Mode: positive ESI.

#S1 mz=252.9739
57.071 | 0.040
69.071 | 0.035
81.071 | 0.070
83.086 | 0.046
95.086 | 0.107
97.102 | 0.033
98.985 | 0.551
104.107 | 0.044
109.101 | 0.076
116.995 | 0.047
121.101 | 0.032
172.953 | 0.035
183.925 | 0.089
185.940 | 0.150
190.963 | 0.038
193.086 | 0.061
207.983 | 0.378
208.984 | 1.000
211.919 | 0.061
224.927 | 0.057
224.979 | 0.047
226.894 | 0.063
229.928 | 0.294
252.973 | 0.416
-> Likely inorganic or metal-containing ion. RT 1.4 min.

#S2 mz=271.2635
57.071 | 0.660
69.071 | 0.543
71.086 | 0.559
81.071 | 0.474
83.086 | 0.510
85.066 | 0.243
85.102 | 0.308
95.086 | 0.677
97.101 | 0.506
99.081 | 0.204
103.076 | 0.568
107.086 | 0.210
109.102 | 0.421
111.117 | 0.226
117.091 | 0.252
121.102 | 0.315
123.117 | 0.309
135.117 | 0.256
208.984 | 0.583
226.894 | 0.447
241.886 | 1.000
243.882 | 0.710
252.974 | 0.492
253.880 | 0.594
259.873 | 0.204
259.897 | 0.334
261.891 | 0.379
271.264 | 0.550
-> C17H35O2+; most likely C17H34O2 as [M+H]+. No structure assigned. Class: Fatty Acyls. RT 1.7 min.
Peaks:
271.264 = C17H35O2+ (precursor)
135.117 = C10H15+
123.117 = C9H15+
121.102 = C9H13+
117.091 = C6H13O2+
111.117 = C8H15+
109.102 = C8H13+
107.086 = C8H11+
103.076 = C5H11O2+
99.081 = C6H11O+
97.101 = C7H13+
95.086 = C7H11+
85.102 = C6H13+
85.066 = C5H9O+
83.086 = C6H11+
81.071 = C6H9+
71.086 = C5H11+
69.071 = C5H9+
57.071 = C4H9+

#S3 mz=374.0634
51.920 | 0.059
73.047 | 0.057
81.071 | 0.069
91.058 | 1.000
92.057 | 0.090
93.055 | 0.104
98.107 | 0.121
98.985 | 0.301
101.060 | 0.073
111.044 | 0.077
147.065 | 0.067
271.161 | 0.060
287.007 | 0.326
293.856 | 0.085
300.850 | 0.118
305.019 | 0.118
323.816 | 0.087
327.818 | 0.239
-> Small ions: 101.060 C5H9O2+, 93.055 C3H9O3+, 81.071 C6H9+. RT 1.9 min.

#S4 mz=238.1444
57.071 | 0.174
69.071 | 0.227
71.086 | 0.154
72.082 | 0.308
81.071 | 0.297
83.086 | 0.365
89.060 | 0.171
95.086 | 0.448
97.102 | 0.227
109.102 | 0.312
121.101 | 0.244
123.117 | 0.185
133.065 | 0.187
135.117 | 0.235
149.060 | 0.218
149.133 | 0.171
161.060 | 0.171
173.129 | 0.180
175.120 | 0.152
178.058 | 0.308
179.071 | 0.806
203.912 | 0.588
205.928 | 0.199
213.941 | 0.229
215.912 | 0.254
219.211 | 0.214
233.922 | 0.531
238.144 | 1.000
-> Precursor loses C3H9N to 179.071, C5H7NO3 to 109.102. Small ions: 149.133 C11H17+, 135.117 C10H15+, 123.117 C9H15+, 121.101 C9H13+, 109.102 C8H13+, 97.102 C7H13+, 95.086 C7H11+, 89.060 C4H9O2+, 83.086 C6H11+, 81.071 C6H9+, 72.082 C4H10N+, 71.086 C5H11+, 69.071 C5H9+, 57.071 C4H9+. Often a marker: 89.060 (polyethylene glycol unit); isomers are possible. RT 2.4 min.

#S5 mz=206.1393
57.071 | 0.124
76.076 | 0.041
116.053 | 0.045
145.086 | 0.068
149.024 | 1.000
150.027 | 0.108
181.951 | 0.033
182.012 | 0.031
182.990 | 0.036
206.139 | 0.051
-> Ion formula C9H20NO4+; adduct and structure open. Some main peaks are unassigned, so the spectrum may be mixed. RT 2.5 min.

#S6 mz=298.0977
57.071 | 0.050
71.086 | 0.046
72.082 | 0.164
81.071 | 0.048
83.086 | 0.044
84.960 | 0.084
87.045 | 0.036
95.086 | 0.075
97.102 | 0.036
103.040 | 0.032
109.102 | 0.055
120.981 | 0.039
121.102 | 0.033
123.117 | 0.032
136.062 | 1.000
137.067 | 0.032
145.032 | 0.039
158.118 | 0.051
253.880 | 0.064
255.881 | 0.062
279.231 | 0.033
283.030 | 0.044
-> Small ions: 109.102 C8H13+, 95.086 C7H11+, 72.082 C4H10N+. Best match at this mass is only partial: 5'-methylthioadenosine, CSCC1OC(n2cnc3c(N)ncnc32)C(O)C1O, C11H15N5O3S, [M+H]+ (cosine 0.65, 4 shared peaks). RT 2.5 min.

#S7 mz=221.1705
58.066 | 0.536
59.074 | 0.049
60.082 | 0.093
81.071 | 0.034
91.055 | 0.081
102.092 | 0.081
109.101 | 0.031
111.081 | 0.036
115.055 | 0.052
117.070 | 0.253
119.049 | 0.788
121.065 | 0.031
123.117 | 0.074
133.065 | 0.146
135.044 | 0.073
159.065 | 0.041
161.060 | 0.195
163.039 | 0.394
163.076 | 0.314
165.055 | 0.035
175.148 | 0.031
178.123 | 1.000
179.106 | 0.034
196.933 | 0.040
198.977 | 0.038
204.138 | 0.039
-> Small ions: 102.092 C5H12NO+, 60.082 C3H10N+, 58.066 C3H8N+. RT 2.6 min.

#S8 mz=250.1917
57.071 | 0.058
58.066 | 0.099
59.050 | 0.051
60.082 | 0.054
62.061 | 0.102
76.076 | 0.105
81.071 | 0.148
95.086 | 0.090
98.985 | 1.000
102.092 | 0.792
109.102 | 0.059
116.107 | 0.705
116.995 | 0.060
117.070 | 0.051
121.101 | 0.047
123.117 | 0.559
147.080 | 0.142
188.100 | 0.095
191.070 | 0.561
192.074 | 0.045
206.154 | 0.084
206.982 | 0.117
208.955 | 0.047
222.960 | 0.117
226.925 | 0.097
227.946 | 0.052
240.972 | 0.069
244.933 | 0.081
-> Small ions: 123.117 C9H15+, 117.070 C9H9+, 116.107 C6H14NO+, 109.102 C8H13+, 102.092 C5H12NO+, 95.086 C7H11+, 81.071 C6H9+, 76.076 C3H10NO+, 62.061 C2H8NO+, 60.082 C3H10N+, 59.050 C3H7O+, 58.066 C3H8N+, 57.071 C4H9+. RT 2.6 min.

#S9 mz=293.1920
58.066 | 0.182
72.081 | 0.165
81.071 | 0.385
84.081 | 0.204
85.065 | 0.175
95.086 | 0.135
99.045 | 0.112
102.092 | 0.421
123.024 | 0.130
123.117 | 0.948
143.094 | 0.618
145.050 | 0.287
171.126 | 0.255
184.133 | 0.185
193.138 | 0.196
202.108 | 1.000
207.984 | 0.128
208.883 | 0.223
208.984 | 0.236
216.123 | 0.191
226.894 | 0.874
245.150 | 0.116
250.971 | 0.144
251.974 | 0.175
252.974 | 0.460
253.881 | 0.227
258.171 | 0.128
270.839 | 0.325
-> Small ions: 123.117 C9H15+, 95.086 C7H11+, 85.065 C5H9O+, 84.081 C5H10N+, 81.071 C6H9+, 72.081 C4H10N+, 58.066 C3H8N+. Often a marker: 84.081 (lysine or pipecolate immonium); isomers are possible. RT 2.6 min.

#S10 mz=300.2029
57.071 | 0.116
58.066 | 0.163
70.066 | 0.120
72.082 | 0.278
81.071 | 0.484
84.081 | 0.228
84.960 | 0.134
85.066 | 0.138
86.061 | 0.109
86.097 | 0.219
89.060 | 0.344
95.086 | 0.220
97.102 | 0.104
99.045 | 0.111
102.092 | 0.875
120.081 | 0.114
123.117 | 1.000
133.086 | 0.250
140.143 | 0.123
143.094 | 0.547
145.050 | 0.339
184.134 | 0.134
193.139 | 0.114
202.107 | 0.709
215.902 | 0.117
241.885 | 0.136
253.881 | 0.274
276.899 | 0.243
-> Small ions: 140.143 C9H18N+, 99.045 C5H7O2+, 97.102 C7H13+, 95.086 C7H11+, 89.060 C4H9O2+, 86.097 C5H12N+, 86.061 C4H8NO+, 85.066 C5H9O+, 84.081 C5H10N+, 81.071 C6H9+, 72.082 C4H10N+, 70.066 C4H8N+, 58.066 C3H8N+, 57.071 C4H9+. Often a marker: 89.060 (polyethylene glycol unit), 86.097 (leucine or isoleucine immonium), 84.081 (lysine or pipecolate immonium); isomers are possible. RT 2.6 min.

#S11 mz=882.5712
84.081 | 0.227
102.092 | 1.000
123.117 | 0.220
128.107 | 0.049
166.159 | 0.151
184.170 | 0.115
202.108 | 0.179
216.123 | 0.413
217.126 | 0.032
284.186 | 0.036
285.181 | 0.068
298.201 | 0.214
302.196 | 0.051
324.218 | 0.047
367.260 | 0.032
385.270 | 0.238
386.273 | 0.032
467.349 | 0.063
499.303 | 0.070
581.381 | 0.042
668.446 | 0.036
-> Small ions: 166.159 C11H20N+, 123.117 C9H15+, 102.092 C5H12NO+, 84.081 C5H10N+. Often a marker: 84.081 (lysine or pipecolate immonium); isomers are possible. RT 2.7 min.

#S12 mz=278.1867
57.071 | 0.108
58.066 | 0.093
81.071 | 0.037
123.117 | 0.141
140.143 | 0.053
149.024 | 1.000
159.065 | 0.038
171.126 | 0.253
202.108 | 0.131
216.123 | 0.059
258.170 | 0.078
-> Small ions: 140.143 C9H18N+, 123.117 C9H15+, 58.066 C3H8N+, 57.071 C4H9+. RT 2.7 min.

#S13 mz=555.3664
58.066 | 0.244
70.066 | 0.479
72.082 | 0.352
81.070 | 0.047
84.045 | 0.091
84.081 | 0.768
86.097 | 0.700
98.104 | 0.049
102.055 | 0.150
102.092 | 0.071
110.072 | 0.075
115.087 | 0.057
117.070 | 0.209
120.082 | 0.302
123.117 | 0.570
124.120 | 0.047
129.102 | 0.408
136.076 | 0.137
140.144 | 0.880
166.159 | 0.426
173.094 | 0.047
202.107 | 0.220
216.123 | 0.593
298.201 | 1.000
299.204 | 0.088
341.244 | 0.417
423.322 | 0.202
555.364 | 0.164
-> Ion formula probably C29H51N2O8+. RT 2.8 min.
Peaks:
555.364 = C29H51N2O8+ (precursor)
423.322 = C24H43N2O4+
341.244 = C18H33N2O4+
298.201 = C16H28NO4+
216.123 = C10H18NO4+
202.107 = C9H16NO4+
173.094 = C7H13N2O3+
166.159 = C11H20N+
140.144 = C9H18N+
136.076 = C8H10NO+
129.102 = C6H13N2O+
123.117 = C9H15+
120.082 = C8H10N+
117.070 = C9H9+
115.087 = C5H11N2O+
102.092 = C5H12NO+
102.055 = C4H8NO2+
86.097 = C5H12N+
84.081 = C5H10N+
84.045 = C4H6NO+
81.070 = C6H9+
72.082 = C4H10N+
70.066 = C4H8N+
58.066 = C3H8N+

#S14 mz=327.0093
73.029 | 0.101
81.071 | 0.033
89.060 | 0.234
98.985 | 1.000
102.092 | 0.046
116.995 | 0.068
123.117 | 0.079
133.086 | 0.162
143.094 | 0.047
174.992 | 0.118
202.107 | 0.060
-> Ion formula C9H19Cl3O4P+; adduct and structure open. RT 2.8 min.

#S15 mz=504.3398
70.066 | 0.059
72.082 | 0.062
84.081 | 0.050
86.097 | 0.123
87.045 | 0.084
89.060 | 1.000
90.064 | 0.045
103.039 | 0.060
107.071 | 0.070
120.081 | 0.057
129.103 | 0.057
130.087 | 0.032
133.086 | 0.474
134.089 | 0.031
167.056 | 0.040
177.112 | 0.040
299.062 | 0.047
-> C22H50NO11+; most likely C22H46O11 as [M+NH4]+. No structure assigned. Class: Organooxygen compounds. RT 2.8 min.
Peaks:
133.086 = C6H13O3+
107.071 = C4H11O3+
103.039 = C4H7O3+
89.060 = C4H9O2+
87.045 = C4H7O2+
Candidates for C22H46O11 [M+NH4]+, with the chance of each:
0.10 CCOCCOCCOCCOCCOCCOCCOCCOCCOCCOCCO
0.07 OCCOCCOCCOCCOCCCCOCCOCCOCCOCCOCCO
0.83 something else

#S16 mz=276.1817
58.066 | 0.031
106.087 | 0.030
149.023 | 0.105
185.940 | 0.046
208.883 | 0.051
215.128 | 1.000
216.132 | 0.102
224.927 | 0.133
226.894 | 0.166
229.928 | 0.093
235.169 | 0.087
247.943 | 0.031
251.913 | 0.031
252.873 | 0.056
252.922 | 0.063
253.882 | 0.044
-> Candidate ion formulas, none certain: C13H26NO5+ (score 0.13, explains 39%). RT 2.9 min.

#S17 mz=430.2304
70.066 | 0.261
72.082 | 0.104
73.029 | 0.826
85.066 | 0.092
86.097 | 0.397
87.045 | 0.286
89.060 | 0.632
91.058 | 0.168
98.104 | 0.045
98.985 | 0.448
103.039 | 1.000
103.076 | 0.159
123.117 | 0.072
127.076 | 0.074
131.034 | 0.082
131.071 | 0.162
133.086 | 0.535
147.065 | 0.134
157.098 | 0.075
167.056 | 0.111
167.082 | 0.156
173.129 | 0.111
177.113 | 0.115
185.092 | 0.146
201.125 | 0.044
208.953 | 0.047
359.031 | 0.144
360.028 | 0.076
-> Small ions: 173.129 C8H17N2O2+, 157.098 C7H13N2O2+, 133.086 C6H13O3+, 131.071 C6H11O3+, 127.076 C7H11O2+, 123.117 C9H15+, 103.076 C5H11O2+, 103.039 C4H7O3+, 89.060 C4H9O2+, 87.045 C4H7O2+, 86.097 C5H12N+, 85.066 C5H9O+, 73.029 C3H5O2+, 72.082 C4H10N+, 70.066 C4H8N+. Often a marker: 133.086 (polyethylene glycol unit), 89.060 (polyethylene glycol unit), 86.097 (leucine or isoleucine immonium); isomers are possible. RT 2.9 min.

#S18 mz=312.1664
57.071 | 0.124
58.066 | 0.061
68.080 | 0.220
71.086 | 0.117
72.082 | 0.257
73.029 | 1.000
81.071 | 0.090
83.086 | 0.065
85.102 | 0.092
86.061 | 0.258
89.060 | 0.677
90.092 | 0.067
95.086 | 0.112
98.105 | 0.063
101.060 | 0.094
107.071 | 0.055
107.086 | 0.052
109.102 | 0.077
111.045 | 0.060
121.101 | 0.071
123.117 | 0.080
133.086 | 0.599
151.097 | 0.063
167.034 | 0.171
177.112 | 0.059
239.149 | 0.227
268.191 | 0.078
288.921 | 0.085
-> Small ions: 111.045 C6H7O2+, 109.102 C8H13+, 107.086 C8H11+, 107.071 C4H11O3+, 101.060 C5H9O2+, 95.086 C7H11+, 90.092 C4H12NO+, 89.060 C4H9O2+, 86.061 C4H8NO+, 85.102 C6H13+, 83.086 C6H11+, 81.071 C6H9+, 73.029 C3H5O2+, 72.082 C4H10N+, 71.086 C5H11+, 58.066 C3H8N+, 57.071 C4H9+. Often a marker: 89.060 (polyethylene glycol unit); isomers are possible. Candidate ion formulas, none certain: C12H26NO8+ (score 0.39, explains 88%). RT 3.0 min.

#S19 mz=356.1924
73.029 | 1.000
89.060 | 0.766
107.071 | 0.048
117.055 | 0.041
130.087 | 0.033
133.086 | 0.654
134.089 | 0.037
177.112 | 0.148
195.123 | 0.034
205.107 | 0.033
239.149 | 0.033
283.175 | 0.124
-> C14H30NO9+; most likely C14H26O9 as [M+NH4]+. No structure assigned. RT 3.0 min.
Peaks:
283.175 = C12H27O7+ (C2H3NO2 lost)
177.112 = C8H17O4+
133.086 = C6H13O3+
117.055 = C5H9O3+
107.071 = C4H11O3+
89.060 = C4H9O2+
73.029 = C3H5O2+
Candidates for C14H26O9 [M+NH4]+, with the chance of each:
0.34 O=C(O)CCOCCOCCOCCOCCOCCC(=O)O
0.06 O=COCCOCCOCCOCCOCCOCCOC=O (in silico)
0.60 something else

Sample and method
Organism: Mus musculus
Acquired on: Q Exactive Plus
Sample: strain: Neuro-2a; treatment: acetamiprid; material: cells
Project: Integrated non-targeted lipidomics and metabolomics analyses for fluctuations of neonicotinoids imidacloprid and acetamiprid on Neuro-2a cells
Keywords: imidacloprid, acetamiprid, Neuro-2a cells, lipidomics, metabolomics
